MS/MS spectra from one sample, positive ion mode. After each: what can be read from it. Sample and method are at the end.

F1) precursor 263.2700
strong (>30%): 132.139 [C7H18NO+]
medium (5-30%): 104.992 245.154 245.227
weak (<5%): 95.085 107.086 109.065 109.101 [C8H13+] 121.101 123.080 123.117 127.112 133.101 135.117 137.096 137.133 146.155 147.117 149.133 151.111 161.133 163.149 165.164 175.149 189.129 189.164 203.107 203.144 203.179 205.085 205.123 217.123 217.160 227.144 245.118 245.190
Assignment: Best ion formula, uncertain: C14H35N2O2+. Eluted at 10.4 min.

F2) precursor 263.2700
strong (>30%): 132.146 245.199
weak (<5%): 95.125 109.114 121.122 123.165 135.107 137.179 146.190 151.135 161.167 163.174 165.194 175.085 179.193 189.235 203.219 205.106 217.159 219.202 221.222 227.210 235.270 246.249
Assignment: Best ion formula, uncertain: C14H35N2O2+. A better scan would help confirm this. Much of the strong signal is not assigned to this ion. Eluted at 10.4 min.

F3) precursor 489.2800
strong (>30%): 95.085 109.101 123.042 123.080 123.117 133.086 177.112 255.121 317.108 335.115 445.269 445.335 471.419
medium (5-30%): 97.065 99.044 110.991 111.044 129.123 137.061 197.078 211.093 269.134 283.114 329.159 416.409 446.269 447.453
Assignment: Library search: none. Formula: undetermined. Small ions: 137.061 C8H9O2+, 133.086 C6H13O3+, 123.117 C9H15+, 109.101 C8H13+, 97.065 C6H9O+, 95.085 C7H11+. Eluted at 10.4 min.

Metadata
Organism: Homo sapiens
MS platform: LTQ Velos ETD
This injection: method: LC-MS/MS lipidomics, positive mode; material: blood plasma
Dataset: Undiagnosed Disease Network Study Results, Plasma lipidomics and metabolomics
